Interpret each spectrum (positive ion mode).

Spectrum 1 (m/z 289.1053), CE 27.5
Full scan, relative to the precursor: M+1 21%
[55.0191:6] [C3H3O+] [85.0288:9] [C4H5O2+] [91.9519:19] [99.0446:18] [C5H7O2+] [145.0652:19] [C10H9O+] [159.0810:22] [C11H11O+] [173.0608:22] [C11H9O2+] [173.0972:13] [C12H13O+] [183.0796:9] [C13H11O+] [187.0760:100] [C12H11O2+] [197.0595:11] [C13H9O2+] [201.0914:17] [C13H13O2+] [215.0710:85] [C13H11O3+] [219.1028:46] [C13H15O3+] [219.1379:11] [229.0871:49] [C14H13O3+] [234.9446:8] [247.0982:58] [C14H15O4+] [261.1141:36] [C15H17O4+] [289.1071:71] [precursor].
Assignment: Best ion formula, uncertain: C16H17O5+. Eluted at 1.7 min.

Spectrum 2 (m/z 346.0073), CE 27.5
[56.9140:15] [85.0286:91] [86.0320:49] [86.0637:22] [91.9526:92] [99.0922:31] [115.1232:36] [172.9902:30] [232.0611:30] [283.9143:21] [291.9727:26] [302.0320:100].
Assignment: Low-mass fragments fit 115.1232 C6H15N2+, 99.0922 C5H11N2+, 85.0286 C4H5O2+. Formula: undetermined. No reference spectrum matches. Eluted at 1.6 min.

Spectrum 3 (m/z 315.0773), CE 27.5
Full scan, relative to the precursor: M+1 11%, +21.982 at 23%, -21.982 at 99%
[138.0527:1] [C5H9NNaO2+] [182.0429:8] [C6H9NNaO4+] [255.1139:1] [257.0750:4] [C8H14N2NaO6+] [269.1291:1] [274.0620:1] [315.0808:100] [precursor].
Assignment: [M+Na]+ of C10H16N2O8, probably EDTA, O=C(O)CN(CCN(CC(=O)O)CC(=O)O)CC(=O)O. Eluted at 1.6 min.
Candidates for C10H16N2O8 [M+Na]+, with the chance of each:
EDTA, O=C(O)CN(CCN(CC(=O)O)CC(=O)O)CC(=O)O 0.70
none of these 0.30

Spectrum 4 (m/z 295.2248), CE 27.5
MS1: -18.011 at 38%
[51.9075:6] [67.0545:13] [C5H7+] [71.0859:13] [C5H11+] [81.0704:9] [C6H9+] [93.0706:13] [C7H9+] [95.0498:7] [C6H7O+] [95.0860:9] [C7H11+] [99.0809:19] [C6H11O+] [107.0859:8] [C8H11+] [109.1017:11] [C8H13+] [117.0106:7] [125.0959:7] [C8H13O+] [135.8361:7] [137.8389:7] [151.1127:15] [C10H15O+] [154.8661:7] [165.1274:10] [C11H17O+] [277.2170:70] [C18H29O2+] [295.2274:100] [precursor].
Assignment: C18H31O3+; most likely C18H30O3 as [M+H]+. No structure assigned. Eluted at 1.7 min.

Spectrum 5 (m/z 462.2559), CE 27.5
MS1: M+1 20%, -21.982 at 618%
[86.0967:31] [C5H12N+] [104.1074:68] [C5H14NO+] [146.9822:97] [C2H5NaO4P+] [257.2119:68] [C15H29O3+] [403.1868:100] [C17H33NaO7P+] [462.2597:12] [precursor].
Assignment: Likely the lipid LPC 12:0 (C20H42NO7P, [M+Na]+). Eluted at 1.7 min.

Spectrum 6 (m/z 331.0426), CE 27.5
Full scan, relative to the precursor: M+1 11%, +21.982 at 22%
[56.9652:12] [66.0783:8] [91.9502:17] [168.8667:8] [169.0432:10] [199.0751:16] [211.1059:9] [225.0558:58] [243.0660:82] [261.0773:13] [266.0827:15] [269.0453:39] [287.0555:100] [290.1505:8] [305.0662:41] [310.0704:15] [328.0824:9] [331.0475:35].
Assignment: Precursor loses CO2 to 287.0555. Formula candidates: C16H11O8+ (score 0.18, explains 46%); C10H20O6PS2+ (score 0.09, explains 55%). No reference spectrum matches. Eluted at 1.6 min.

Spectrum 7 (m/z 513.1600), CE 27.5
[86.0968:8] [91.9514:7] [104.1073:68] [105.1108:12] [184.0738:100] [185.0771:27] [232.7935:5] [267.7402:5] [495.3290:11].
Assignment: Low-mass fragments fit 104.1073 C5H14NO+, 86.0968 C5H12N+. Formula: undetermined. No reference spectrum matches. The spectrum may be mixed. Eluted at 1.6 min.

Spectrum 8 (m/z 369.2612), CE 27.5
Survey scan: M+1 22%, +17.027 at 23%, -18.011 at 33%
[81.0702:13] [C6H9+] [85.0287:26] [C4H5O2+] [85.1013:10] [C6H13+] [91.9506:43] [95.0856:12] [C7H11+] [99.0810:16] [C6H11O+] [109.1016:11] [C8H13+] [113.0967:9] [C7H13O+] [121.1016:15] [C9H13+] [141.1278:12] [C9H17O+] [147.1168:14] [C11H15+] [161.1325:11] [C12H17+] [165.1282:15] [C11H17O+] [205.0468:10] [218.0080:10] [277.2176:100] [C18H29O2+] [278.1403:11] [295.2271:33] [C18H31O3+].
Assignment: Best ion formula, uncertain: C21H37O5+. Another ion of the same compound would help confirm this. Eluted at 1.6 min.

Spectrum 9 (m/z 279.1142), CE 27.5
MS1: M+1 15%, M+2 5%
[88.0218:2] [C3H6NS+] [116.0169:19] [C4H6NOS+] [116.0710:2] [C5H10NO2+] [132.0812:2] [C9H10N+] [148.0432:34] [C5H10NO2S+] [247.0905:2] [C13H15N2OS+] [279.1172:100] [precursor].
Assignment: Best ion formula, uncertain: C14H19N2O2S+. Eluted at 1.7 min.

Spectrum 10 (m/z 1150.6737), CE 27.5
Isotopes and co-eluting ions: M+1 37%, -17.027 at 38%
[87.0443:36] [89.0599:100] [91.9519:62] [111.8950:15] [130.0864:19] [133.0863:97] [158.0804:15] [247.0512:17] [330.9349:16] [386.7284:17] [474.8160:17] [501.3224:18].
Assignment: Low-mass fragments fit 89.0599 C4H9O2+, 87.0443 C4H7O2+. Formula: undetermined. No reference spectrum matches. Eluted at 1.5 min.

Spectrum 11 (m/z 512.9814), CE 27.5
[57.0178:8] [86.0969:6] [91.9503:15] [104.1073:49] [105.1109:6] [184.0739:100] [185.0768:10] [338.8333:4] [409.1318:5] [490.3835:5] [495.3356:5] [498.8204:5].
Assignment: Low-mass fragments fit 104.1073 C5H14NO+, 86.0969 C5H12N+. Formula: undetermined. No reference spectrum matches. The spectrum may be mixed. Eluted at 1.5 min.

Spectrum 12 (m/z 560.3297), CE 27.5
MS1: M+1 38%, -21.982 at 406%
[86.0967:17] [C5H12N+] [88.9813:5] [89.0600:17] [91.9522:15] [104.1074:100] [C5H14NO+] [133.0865:9] [146.9825:22] [184.0739:43] [C5H15NO4P+] [186.9462:8] [298.8553:6] [377.2670:22] [C23H37O4+] [389.0963:8] [416.1971:23] [501.2604:74] [C25H42O8P+].
Assignment: C28H51NO8P+; most likely C28H50NO8P as [M+H]+. No structure assigned. Likely class: Glycerophospholipids. This scan alone may not settle the call. Eluted at 1.6 min.

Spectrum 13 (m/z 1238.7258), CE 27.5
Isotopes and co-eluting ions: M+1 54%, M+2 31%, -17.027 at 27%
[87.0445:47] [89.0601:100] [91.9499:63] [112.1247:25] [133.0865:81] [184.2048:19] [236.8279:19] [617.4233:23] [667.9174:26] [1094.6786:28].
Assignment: Low-mass fragments fit 89.0601 C4H9O2+, 87.0445 C4H7O2+. Formula: undetermined. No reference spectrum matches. Eluted at 1.5 min.

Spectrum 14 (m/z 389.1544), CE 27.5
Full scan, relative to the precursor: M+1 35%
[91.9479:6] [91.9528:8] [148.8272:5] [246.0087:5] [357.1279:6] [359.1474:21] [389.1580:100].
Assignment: Best ion formula, uncertain: C19H26NaO7+. This scan alone may not settle the call. Eluted at 1.7 min.

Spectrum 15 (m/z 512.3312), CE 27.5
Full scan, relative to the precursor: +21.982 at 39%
[60.0812:4] [C3H10N+] [86.0966:9] [C5H12N+] [91.9494:11] [91.9552:8] [104.1074:77] [C5H14NO+] [144.9511:4] [184.0740:100] [C5H15NO4P+] [349.2567:4] [454.5440:4] [494.3242:7] [C24H49NO7P+] [512.3339:13] [precursor].
Assignment: A weak lead: LPC 16:0;O, C24H50NO8P, [M+H]+. Another ion of the same compound would help confirm this. Eluted at 1.7 min.

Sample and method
Species: Mus musculus
Mass spectrometer: Thermo Q Exactive Orbitrap
Study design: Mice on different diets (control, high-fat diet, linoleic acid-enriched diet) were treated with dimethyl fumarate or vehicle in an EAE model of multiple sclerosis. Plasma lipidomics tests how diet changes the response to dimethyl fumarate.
Treatment: vehicle
Medium: linoleic acid-enriched diet
Material: blood plasma
This injection: chromatography: Reversed phase; Thermo Acclaim C30 (150 x 2.1mm,3um); diet: LA
Study: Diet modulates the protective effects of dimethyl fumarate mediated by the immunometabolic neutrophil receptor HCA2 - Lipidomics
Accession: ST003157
